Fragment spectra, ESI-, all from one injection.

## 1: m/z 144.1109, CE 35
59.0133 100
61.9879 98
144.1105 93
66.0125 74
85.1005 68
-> Composition C8H15O2-; not identified further. What was isolated is the M+1 isotope of that ion. Retention 781 s.

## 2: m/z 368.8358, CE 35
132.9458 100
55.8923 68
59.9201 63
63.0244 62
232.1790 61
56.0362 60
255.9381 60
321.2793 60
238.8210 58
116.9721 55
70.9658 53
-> Reads as inorganic or metal-containing ion. Confidence 0.65. Retention 783 s.

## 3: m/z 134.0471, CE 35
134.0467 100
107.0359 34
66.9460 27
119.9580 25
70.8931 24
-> Composition C5H4N5-; not identified further. Retention 781 s.

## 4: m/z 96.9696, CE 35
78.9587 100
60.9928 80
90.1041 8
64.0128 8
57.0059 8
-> Ion CH2ClO3-, likely [M-H]- of CH3ClO3; structure open. Confidence 0.88. Retention 782 s.
Candidates, with the chance of each: chloromethanetriol, OC(O)(O)Cl as [M-H]-, p=0.45 | Carbonic acid, O=C(O)O as [M+Cl]-, p=0.12 | something else, p=0.43
Peak assignments: 78.9587 CClO2- | 60.9928 CHO3-

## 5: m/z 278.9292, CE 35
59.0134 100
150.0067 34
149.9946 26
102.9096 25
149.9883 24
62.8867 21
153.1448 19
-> Probably not a sample metabolite as such: salt cluster ion, C4H6O8ClNaK-. A better scan would help confirm this. Confidence 0.94. Retention 788 s.

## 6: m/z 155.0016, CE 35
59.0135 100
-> Tentative composition C3H7O5S-. The call may need more than this one scan. Confidence 0.84. Retention 782 s.
Candidates for C3H8O5S [M-H]-, with the chance of each: LLQ, O=S(=O)(O)CC(O)CO, p=0.45 | 2,2-dihydroxypropane-1-sulfonic acid, CC(O)(O)CS(=O)(=O)O, p=0.03 | something else, p=0.52
Peak assignments: 59.0135 C2H3O2-

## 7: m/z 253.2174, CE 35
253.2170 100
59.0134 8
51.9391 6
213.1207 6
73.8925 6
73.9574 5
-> Tentative composition C16H29O2-. Retention 782 s.

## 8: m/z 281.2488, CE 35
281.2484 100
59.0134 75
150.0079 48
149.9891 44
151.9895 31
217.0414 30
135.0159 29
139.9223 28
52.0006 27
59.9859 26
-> Tentative composition C18H33O2-. Much of the strong signal is not assigned to this ion. Retention 786 s.

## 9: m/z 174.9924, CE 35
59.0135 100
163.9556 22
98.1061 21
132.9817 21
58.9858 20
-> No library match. No confident formula. Losses from the precursor: C2H2O to 132.9817. Retention 785 s.

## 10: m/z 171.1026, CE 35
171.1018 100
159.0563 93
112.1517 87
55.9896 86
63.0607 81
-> Tentative composition C9H15O3-. Much of the strong signal is not assigned to this ion. Retention 785 s.

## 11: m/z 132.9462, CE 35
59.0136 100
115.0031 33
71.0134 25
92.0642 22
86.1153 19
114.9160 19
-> Tentative composition CH3Cl2O3-. This ion alone may not settle the call. Much of the strong signal is not assigned to this ion. Retention 782 s.

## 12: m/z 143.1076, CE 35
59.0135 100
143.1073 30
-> Ion C8H15O2-, likely [M-H]- of C8H16O2; structure open. Confidence 0.79. Retention 785 s.
Candidates for C8H16O2 [M-H]-, with the chance of each: Hexyl acetate, CCCCCCOC(C)=O, p=0.25 | something else, p=0.75
Peak assignments: 143.1073 C8H15O2- precursor | 59.0135 C2H3O2-

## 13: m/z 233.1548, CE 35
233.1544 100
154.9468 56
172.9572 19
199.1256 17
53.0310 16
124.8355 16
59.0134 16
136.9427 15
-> Tentative composition C15H21O2-. A better scan would help confirm this. Much of the strong signal is not assigned to this ion. Retention 786 s.

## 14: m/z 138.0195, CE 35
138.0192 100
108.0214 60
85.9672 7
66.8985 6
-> Ion C6H4NO3-, likely [M-H]- of C6H5NO3; structure open. Retention 787 s.

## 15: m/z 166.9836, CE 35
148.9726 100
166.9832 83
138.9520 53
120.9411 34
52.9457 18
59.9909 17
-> Reads as inorganic or metal-containing ion. Confidence 0.65. Retention 782 s.

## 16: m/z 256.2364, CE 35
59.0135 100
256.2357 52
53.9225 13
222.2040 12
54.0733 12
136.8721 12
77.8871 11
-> Composition C16H31O2-; not identified further. What was isolated is the M+1 isotope of that ion. Confidence 0.96. Retention 784 s.

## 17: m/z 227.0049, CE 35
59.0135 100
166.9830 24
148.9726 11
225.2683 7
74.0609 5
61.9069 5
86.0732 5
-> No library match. Candidate ion formulas, none certain: C6H11O5S2-, score 0.58. Top candidate: [M-H]- of C6H12O5S2. If C6H11O5S2-: fragment formulas: 166.9830 C4H7O3S2-, 148.9726 C4H5O2S2-, 59.0135 C2H3O2-. Losses from the precursor: C2H4O2 to 166.9830. Retention 782 s.

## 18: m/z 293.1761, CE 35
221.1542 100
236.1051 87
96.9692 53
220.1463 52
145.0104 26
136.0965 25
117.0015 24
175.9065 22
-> Composition C17H25O4-; not identified further. A better scan would help confirm this. Confidence 0.98. Retention 786 s.
Peak assignments: 236.1051 C13H16O4-• | 221.1542 C14H21O2- | 220.1463 C14H20O2-•

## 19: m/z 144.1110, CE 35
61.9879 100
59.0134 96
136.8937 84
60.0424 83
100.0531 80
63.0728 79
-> Composition C8H15O2-; not identified further. What was isolated is the M+1 isotope of that ion. Retention 786 s.

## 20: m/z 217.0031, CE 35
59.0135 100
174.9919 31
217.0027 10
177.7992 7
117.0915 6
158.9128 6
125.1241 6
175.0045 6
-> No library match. Candidate ion formulas, none certain: C4H11O6P2-, score 0.63; C5H5N4O4S-, score 0.14. Top candidate: [M-H]- of C4H12O6P2. If C4H11O6P2-: main product ions: 174.9919 C2H9O5P2-, 59.0135 C2H3O2-. Losses from the precursor: C2H2O to 174.9919. Retention 782 s.

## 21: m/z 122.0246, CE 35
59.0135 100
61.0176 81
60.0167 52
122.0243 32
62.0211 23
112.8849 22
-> Tentative composition C6H4NO2-. A better scan would help confirm this. Retention 782 s.

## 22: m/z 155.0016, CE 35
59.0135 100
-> Tentative composition C3H7O5S-. The call may need more than this one scan. Confidence 0.84. Retention 788 s.
Candidates for C3H8O5S [M-H]-, with the chance of each: LLQ, O=S(=O)(O)CC(O)CO, p=0.45 | 2,2-dihydroxypropane-1-sulfonic acid, CC(O)(O)CS(=O)(=O)O, p=0.03 | something else, p=0.52
Peak assignments: 59.0135 C2H3O2-

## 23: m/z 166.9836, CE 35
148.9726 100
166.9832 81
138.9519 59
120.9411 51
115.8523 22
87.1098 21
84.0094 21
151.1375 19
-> Reads as inorganic or metal-containing ion. A better scan would help confirm this. Confidence 0.78. Retention 788 s.

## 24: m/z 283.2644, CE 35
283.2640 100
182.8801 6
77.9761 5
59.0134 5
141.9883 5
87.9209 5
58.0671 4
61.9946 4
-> Tentative composition C18H35O2-. Retention 788 s.

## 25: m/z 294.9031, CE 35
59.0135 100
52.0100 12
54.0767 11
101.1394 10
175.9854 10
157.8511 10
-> Probably not a sample metabolite as such: salt cluster ion, C4H6O8ClK2-. A better scan would help confirm this. Confidence 0.94. Retention 784 s.

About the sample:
Source: Vibrio cholerae
Instrument: Thermo Fusion Orbitrap
Study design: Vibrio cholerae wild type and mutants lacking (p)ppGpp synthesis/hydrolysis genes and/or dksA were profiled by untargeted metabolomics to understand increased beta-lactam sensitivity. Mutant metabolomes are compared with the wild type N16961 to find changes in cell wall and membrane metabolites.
Method: hilic neg
Material: bacterial cells
Strain: N16961 background
Sample: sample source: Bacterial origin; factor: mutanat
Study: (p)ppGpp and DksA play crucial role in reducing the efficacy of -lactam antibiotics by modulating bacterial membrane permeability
